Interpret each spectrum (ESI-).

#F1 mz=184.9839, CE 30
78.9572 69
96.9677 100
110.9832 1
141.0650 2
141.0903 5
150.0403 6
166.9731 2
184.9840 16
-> Likely inorganic or metal-containing ion. A better scan would help confirm this. tR 85 s.

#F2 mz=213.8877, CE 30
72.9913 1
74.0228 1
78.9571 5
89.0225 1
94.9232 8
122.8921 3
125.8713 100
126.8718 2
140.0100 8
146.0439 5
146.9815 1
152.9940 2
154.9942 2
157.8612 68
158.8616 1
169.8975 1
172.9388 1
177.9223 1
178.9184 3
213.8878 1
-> Likely inorganic or metal-containing ion. tR 85 s.

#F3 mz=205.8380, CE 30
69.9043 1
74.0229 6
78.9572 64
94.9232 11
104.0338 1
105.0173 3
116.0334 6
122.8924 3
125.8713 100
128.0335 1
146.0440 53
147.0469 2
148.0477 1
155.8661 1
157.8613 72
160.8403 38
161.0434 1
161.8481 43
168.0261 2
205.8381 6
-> Likely inorganic or metal-containing ion. tR 85 s.

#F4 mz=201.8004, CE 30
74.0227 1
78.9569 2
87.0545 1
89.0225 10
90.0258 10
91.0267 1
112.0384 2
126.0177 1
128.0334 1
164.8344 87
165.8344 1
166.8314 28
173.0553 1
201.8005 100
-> Likely inorganic or metal-containing ion. A better scan would help confirm this. The spectrum may be mixed. tR 86 s.

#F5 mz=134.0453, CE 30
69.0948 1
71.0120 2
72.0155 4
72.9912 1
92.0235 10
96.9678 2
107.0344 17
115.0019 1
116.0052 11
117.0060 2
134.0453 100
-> The ion is C4H8NO4-. A better scan would help confirm this. tR 86 s.

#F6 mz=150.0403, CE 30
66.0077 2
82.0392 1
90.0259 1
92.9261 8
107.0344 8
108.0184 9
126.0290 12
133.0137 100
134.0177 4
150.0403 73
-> Mass differences fit NH3 to 133.0137. tR 87 s.

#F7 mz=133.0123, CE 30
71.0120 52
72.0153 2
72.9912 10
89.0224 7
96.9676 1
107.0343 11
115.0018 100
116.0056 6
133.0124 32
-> Mass differences fit H2O to 115.0018. tR 88 s.

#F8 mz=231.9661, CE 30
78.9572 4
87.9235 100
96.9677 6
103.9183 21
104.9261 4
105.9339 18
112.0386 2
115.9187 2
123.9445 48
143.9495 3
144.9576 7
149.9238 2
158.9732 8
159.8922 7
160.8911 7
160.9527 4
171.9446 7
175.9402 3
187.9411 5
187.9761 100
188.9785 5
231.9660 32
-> Likely inorganic or metal-containing ion. tR 88 s.

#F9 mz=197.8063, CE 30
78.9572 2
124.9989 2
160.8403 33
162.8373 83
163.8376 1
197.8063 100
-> Likely inorganic or metal-containing ion. A better scan would help confirm this. tR 88 s.

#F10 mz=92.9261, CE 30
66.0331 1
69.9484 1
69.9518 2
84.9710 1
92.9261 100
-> Likely inorganic or metal-containing ion. tR 89 s.

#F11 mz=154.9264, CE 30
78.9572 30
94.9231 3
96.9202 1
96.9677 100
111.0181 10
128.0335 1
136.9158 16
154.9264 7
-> Likely inorganic or metal-containing ion. tR 89 s.

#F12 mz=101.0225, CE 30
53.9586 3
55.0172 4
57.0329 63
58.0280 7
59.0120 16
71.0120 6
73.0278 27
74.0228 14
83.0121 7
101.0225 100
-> Mass differences fit H2O to 83.0121, CO to 73.0278, C2H2O to 59.0120, CO2 to 57.0329. tR 89 s.

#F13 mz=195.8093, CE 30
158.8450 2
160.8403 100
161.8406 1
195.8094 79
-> Likely inorganic or metal-containing ion. tR 90 s.

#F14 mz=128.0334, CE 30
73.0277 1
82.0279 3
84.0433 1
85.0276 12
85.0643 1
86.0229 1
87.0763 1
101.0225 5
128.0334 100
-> Mass differences fit HCN to 101.0225, HNCO to 85.0276, CO2 to 84.0433, CH2O2 to 82.0279. tR 90 s.

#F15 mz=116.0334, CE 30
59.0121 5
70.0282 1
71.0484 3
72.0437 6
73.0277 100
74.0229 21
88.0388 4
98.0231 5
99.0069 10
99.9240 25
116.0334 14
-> Mass differences fit C2H2O to 74.0229, HNCO to 73.0277. tR 90 s.

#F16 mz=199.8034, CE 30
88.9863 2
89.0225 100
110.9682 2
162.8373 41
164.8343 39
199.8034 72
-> Likely inorganic or metal-containing ion. tR 90 s.

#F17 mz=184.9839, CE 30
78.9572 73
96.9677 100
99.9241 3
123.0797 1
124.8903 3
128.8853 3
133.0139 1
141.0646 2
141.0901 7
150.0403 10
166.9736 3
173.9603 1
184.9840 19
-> Likely inorganic or metal-containing ion. tR 91 s.

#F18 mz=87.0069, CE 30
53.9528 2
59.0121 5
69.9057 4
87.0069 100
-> Likely inorganic or metal-containing ion. A better scan would help confirm this. tR 91 s.

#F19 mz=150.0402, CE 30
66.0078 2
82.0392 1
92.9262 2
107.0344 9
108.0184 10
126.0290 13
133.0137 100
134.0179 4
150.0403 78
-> Mass differences fit NH3 to 133.0137. tR 92 s.

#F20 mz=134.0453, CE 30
92.0236 8
107.0344 17 C3H7O4-
116.0051 3
134.0453 100 C4H8NO4- (precursor)
-> The ion is C4H8NO4-. A better scan would help confirm this. tR 93 s.

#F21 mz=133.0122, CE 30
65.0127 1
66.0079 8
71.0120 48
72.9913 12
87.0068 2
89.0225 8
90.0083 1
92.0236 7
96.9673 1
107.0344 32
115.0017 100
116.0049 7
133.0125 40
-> Mass differences fit H2O to 115.0017, C2H4O2 to 72.9913. tR 93 s.

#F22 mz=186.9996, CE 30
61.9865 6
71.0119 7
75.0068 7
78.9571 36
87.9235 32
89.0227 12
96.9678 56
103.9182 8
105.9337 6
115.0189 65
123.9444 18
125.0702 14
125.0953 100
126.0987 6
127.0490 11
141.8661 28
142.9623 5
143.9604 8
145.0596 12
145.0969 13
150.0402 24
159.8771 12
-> Mass differences fit H3PO4 to 89.0227. tR 93 s.

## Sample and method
Sample origin: Homo sapiens
This injection: strain: RKO; method: negative mode, HSS T3 reversed phase; time: 72 h pyruvate deprivation; genotype: wild type (negative control shRNA); treatment: nicotinamide 10 mM for 6 h, then pyruvate deprivation; material: colorectal cancer cells
Project: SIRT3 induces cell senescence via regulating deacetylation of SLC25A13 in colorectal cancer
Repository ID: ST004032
